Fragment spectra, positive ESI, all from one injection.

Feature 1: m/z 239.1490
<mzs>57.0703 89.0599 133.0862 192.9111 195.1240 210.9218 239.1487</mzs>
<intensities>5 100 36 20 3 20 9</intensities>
<annotation>"C4H9+" "C4H9O2+ (piece *CCOCCO)" "C6H13O3+ (piece *CCOCCOCCO)" "" "" "" "C10H23O6+ precursor"</annotation>
Call: [M+H]+ of C10H22O6, probably pentaethylene glycol, OCCOCCOCCOCCOCCO. Class: Organooxygen compounds. Confidence 0.86. Elutes at 444 s.
Structure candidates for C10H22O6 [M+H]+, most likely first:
pentaethylene glycol, OCCOCCOCCOCCOCCO 86%
none of these 14%

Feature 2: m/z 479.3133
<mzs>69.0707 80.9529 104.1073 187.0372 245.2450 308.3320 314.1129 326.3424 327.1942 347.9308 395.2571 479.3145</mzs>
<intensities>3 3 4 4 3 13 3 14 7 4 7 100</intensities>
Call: Ion formula C29H44NaO4+; adduct and structure open. This scan alone may not settle the call. Elutes at 439 s.

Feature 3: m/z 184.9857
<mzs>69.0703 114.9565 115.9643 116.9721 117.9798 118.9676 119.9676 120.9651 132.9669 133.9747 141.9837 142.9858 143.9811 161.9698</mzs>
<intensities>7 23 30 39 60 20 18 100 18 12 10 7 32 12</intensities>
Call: Reads as inorganic or metal-containing ion. This scan alone may not settle the call. Confidence 0.78. Elutes at 459 s.

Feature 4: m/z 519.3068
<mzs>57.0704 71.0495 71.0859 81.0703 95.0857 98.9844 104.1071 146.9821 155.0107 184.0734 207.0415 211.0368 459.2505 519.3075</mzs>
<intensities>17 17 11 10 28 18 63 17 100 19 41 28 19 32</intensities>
<annotation>"C4H9+" "C4H7O+" "C5H11+" "C6H9+" "C7H11+" "" "" "C2H5NaO4P+" "" "C9H12O4+•" "" "" "C21H41NaO7P+ (C3H8O lost)" "C24H49NaO8P+ precursor"</annotation>
Call: Tentatively the lipid LPG O-18:1 (C24H49O8P, [M+Na]+). Another ion of the same compound would help confirm this. Confidence 0.68. Elutes at 459 s.

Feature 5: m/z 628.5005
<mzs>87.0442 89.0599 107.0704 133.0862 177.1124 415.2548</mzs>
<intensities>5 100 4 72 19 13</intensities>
<annotation>"C4H7O2+" "C4H9O2+" "" "C6H13O3+" "C8H17O4+" "C18H39O10+"</annotation>
Call: Tentatively CCCCCCCCCCCCCCOCCOCCOCCOCCOCCOCCOCCOCCOCCO or a related isomer (C32H66O10, [M+NH4]+). Class: Organooxygen compounds. Confidence 0.66. Elutes at 460 s.
Structure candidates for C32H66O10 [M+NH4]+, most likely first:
CCCCCCCCCCCCCCOCCOCCOCCOCCOCCOCCOCCOCCOCCO 66%
none of these 34%

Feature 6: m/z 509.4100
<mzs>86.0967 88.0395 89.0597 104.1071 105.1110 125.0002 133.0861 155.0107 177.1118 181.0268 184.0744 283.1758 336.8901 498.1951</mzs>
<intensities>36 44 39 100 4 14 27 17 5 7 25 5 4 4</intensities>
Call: By mass alone: 133.0861 C6H13O3+, 104.1071 C5H14NO+, 89.0597 C4H9O2+, 88.0395 C3H6NO2+, 86.0967 C5H12N+. Possible markers: 133.0861 (polyethylene glycol unit), 104.1071 (choline), 89.0597 (polyethylene glycol unit). Formula: undetermined. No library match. Elutes at 441 s.

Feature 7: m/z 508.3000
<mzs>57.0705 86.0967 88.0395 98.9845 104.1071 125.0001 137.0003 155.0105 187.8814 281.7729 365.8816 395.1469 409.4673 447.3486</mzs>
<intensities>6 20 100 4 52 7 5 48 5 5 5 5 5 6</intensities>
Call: By mass alone: 104.1071 C5H14NO+, 88.0395 C3H6NO2+, 86.0967 C5H12N+, 57.0705 C4H9+. Possible markers: 104.1071 (choline), 86.0967 (leucine or isoleucine immonium). Formula: undetermined. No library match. Elutes at 446 s.

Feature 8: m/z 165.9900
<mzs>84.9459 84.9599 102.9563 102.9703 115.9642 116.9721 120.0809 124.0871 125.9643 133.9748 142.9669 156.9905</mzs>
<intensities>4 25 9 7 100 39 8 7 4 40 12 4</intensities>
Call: Reads as inorganic or metal-containing ion. Confidence 0.80. Elutes at 451 s.

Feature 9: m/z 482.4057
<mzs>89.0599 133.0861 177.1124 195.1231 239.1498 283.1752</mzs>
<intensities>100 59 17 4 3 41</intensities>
<annotation>"" "" "" "" "" "C12H27O7+"</annotation>
Call: Likely formula C25H52O7 ([M+NH4]+, ion C25H56NO7+). Class: Organooxygen compounds. Confidence 0.89. Elutes at 441 s.
Structure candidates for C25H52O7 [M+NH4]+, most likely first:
CCCCCCCCCCCCCOCCOCCOCCOCCOCCOCCO 27%
CCCCCCCCCCCC(C)OCCOCCOCCOCCOCCOCCO (in silico) 8%
none of these 65%

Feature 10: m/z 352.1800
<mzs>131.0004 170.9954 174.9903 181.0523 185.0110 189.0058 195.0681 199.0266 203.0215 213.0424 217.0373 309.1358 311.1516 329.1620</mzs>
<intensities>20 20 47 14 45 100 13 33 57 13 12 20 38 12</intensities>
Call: Reads as metal adduct ion. Confidence 0.76. Elutes at 460 s.

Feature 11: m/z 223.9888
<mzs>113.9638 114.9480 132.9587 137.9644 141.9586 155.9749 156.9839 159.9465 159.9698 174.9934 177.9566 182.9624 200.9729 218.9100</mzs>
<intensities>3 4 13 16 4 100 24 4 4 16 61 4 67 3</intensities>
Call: Reads as inorganic or metal-containing ion. Confidence 0.80. Elutes at 437 s.

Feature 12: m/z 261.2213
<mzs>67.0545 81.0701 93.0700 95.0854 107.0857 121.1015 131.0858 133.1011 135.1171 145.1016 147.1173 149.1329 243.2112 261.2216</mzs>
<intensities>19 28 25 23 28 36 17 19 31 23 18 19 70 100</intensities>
<annotation>"C5H7+" "C6H9+" "C7H9+" "C7H11+" "C8H11+" "C9H13+" "C10H11+" "C10H13+" "C10H15+" "C11H13+" "C11H15+" "C11H17+" "C18H27+ (H2O lost)" "C18H29O+ precursor"</annotation>
Call: Tentatively the lipid FA 18:3 (C18H30O2, [M+H-H2O]+). Confidence 0.54. Elutes at 446 s.

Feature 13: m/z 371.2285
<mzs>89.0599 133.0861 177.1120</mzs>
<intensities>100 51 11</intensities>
<annotation>"C4H9O2+" "C6H13O3+" "C8H17O4+"</annotation>
Call: Tentatively Octaethylene glycol, OCCOCCOCCOCCOCCOCCOCCOCCO (C16H34O9, [M+H]+). Class: Organooxygen compounds. Confidence 0.54. Elutes at 439 s.
Structure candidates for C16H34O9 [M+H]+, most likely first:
Octaethylene glycol, OCCOCCOCCOCCOCCOCCOCCOCCO 54%
none of these 46%

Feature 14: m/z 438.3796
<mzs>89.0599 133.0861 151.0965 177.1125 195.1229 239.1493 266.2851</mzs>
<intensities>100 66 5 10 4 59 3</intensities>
<annotation>"" "" "C6H15O4+" "" "C8H19O5+" "C10H23O6+" ""</annotation>
Call: Likely formula C23H48O6 ([M+NH4]+, ion C23H52NO6+). Class: Organooxygen compounds. Confidence 0.89. Elutes at 443 s.
Structure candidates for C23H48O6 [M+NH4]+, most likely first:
2-[2-[2-[2-(2-tridecoxyethoxy)ethoxy]ethoxy]ethoxy]ethanol, CCCCCCCCCCCCCOCCOCCOCCOCCOCCO 20%
CCCCCCCCCCCC(C)OCCOCCOCCOCCOCCO (in silico) 11%
none of these 69%

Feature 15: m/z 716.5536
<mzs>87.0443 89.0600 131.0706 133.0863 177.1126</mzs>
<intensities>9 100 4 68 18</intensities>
<annotation>"C4H7O2+" "C4H9O2+" "" "C6H13O3+" "C8H17O4+"</annotation>
Call: Likely formula C36H74O12 ([M+NH4]+, ion C36H78NO12+). Confidence 0.76. Elutes at 456 s.
Structure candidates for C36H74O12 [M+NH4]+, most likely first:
CCCCCCCCCCCCCCOCCOCCOCCOCCOCCOCCOCCOCCOCCOCCOCCO 46%
none of these 54%

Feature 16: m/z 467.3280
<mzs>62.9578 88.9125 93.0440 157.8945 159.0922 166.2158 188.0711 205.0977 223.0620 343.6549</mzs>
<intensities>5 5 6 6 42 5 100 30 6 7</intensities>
<annotation>"" "" "C5H5N2+" "" "C10H11N2+" "" "C11H10NO2+" "C11H13N2O2+" "" ""</annotation>
Call: Likely formula C29H42N2O3 ([M+H]+, ion C29H43N2O3+). Class: Carboxylic acids and derivatives. Confidence 0.86. Elutes at 457 s.

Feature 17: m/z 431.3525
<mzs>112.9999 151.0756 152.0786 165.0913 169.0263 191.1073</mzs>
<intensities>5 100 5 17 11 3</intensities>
<annotation>"" "C9H11O2+" "" "C10H13O2+" "" ""</annotation>
Call: Likely formula C28H46O3 ([M+H]+, ion C28H47O3+). Class: Prenol lipids. Confidence 0.83. Elutes at 450 s.
Structure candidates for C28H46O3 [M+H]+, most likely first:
Cc1c(O)cc2c(c1C)OC(C)(CCCC(C)CCCC(C)CCCC(C)C=O)CC2 (in silico) 8%
Cc1c(O)cc2c(c1C)OC(C)(CCCC(C)CCCC(C)CCCC(C)C)CC2=O 4%
Cc1c(O)cc2c(c1C)OC(C)(CCCC(C)CCCC(C)CCC1OC1(C)C)CC2 (in silico) 3%
none of these 85%

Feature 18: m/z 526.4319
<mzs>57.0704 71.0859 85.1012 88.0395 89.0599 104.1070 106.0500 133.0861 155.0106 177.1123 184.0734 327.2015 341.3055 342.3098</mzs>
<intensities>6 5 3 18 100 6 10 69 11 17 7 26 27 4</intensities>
<annotation>"C4H9+" "C5H11+" "" "" "" "" "" "" "" "" "" "C14H31O8+" "" ""</annotation>
Call: Likely formula C27H56O8 ([M+NH4]+, ion C27H60NO8+). Confidence 0.80. Elutes at 440 s.
Structure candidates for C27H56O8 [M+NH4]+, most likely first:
CCCCCCCCCCCCCOCCOCCOCCOCCOCCOCCOCCO 22%
CCCCCCCCCCCC(C)OCCOCCOCCOCCOCCOCCOCCO (in silico) 6%
CC(C)CCCCCCCCCCOCCOCCOCCOCCOCCOCCOCCO 4%
none of these 68%

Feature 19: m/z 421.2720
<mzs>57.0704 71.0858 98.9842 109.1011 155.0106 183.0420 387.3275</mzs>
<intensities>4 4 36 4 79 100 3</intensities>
<annotation>"" "" "H4O4P+" "C8H13+" "C3H8O5P+" "C5H12O5P+" ""</annotation>
Call: Tentative composition C21H42O6P+. Confidence 0.58. Elutes at 454 s.

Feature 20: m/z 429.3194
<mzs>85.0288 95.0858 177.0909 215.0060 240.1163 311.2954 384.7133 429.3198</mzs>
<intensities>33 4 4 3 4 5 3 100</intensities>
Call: By mass alone: 95.0858 C7H11+, 85.0288 C4H5O2+. Ranked ion formulas (unconfirmed): C24H45O6+ (68% of fragment height). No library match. Elutes at 438 s.

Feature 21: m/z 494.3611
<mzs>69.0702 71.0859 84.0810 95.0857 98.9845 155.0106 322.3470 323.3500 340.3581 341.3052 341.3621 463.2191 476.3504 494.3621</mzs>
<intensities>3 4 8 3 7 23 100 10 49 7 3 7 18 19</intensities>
<annotation>"" "" "C5H10N+" "" "H4O4P+" "C3H8O5P+" "C22H44N+" "" "C22H46NO+" "C21H41O3+" "" "" "C25H51NO5P+ (H2O lost)" "C25H53NO6P+ precursor"</annotation>
Call: Probably LPE O-20:1, C25H52NO6P, as [M+H]+. Confidence 0.86. Elutes at 458 s.

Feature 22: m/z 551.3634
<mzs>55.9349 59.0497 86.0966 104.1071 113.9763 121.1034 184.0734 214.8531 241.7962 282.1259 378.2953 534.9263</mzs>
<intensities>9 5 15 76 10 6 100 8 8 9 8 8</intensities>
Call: By mass alone: 104.1071 C5H14NO+, 86.0966 C5H12N+, 59.0497 C3H7O+. Possible markers: 104.1071 (choline). Formula: undetermined. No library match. Elutes at 450 s.

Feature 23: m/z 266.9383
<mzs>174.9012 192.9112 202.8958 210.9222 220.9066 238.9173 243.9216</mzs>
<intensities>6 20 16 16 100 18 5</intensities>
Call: Reads as inorganic or metal-containing ion. Confidence 0.80. Elutes at 457 s.

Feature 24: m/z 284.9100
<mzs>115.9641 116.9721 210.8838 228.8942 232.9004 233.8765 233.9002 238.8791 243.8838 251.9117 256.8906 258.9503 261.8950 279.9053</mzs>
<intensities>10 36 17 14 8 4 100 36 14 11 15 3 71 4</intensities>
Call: Reads as inorganic or metal-containing ion. Confidence 0.80. Elutes at 437 s.

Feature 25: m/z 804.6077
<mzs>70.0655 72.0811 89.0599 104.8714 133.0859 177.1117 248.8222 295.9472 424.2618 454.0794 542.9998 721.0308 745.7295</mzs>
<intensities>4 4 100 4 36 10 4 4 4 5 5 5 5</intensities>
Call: By mass alone: 133.0859 C6H13O3+, 89.0599 C4H9O2+. Possible markers: 133.0859 (polyethylene glycol unit), 89.0599 (polyethylene glycol unit). Formula: undetermined. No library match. Elutes at 453 s.

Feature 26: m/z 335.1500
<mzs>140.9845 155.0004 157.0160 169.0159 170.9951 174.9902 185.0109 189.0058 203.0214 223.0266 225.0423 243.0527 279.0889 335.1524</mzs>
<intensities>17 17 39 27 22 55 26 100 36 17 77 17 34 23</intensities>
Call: Likely nickel adduct ion: NiC16H27N3O+. Confidence 0.84. Elutes at 447 s.

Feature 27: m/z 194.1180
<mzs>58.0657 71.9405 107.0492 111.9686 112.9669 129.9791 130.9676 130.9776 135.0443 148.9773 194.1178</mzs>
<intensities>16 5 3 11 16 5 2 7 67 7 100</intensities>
<annotation>"C3H8N+" "" "C7H7O+ (C4H9NO lost)" "" "" "" "" "" "C8H7O2+ (C3H9N lost)" "" "C11H16NO2+ precursor"</annotation>
Call: Likely formula C11H16NO2 ([M]+, ion C11H16NO2+). Confidence 0.74. Elutes at 457 s.
Structure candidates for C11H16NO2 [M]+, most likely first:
(4-carboxyphenyl)methyl-trimethylazanium, C[N+](C)(C)Cc1ccc(C(=O)O)cc1 51%
none of these 49%

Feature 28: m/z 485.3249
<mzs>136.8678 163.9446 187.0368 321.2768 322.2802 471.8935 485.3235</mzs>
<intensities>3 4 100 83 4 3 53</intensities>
<annotation>"" "" "C9H8NaO3+" "C19H38NaO2+" "" "" "C28H46NaO5+ precursor"</annotation>
Call: Tentative composition C28H46NaO5+. Confidence 0.63. Elutes at 450 s.

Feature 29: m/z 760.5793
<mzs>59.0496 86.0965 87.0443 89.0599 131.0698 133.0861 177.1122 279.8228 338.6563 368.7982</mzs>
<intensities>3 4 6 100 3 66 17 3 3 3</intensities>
<annotation>"" "" "C4H7O2+" "C4H9O2+" "" "C6H13O3+" "C8H17O4+" "" "" ""</annotation>
Call: Tentatively CCCCCCCCCCCCCCOCCOCCOCCOCCOCCOCCOCCOCCOCCOCCOCCOCCO or a related isomer (C38H78O13, [M+NH4]+). Confidence 0.64. Elutes at 455 s.
Structure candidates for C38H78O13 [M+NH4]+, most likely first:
CCCCCCCCCCCCCCOCCOCCOCCOCCOCCOCCOCCOCCOCCOCCOCCOCCO 64%
none of these 36%

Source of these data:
Species: Mus musculus
Instrument: Q Exactive
Method: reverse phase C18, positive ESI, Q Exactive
Material: caecum
Extract: methanol-water (1:1)
Title: ABX 3D Mouse Plates 1-16
Keywords: 3DMouse
Accession: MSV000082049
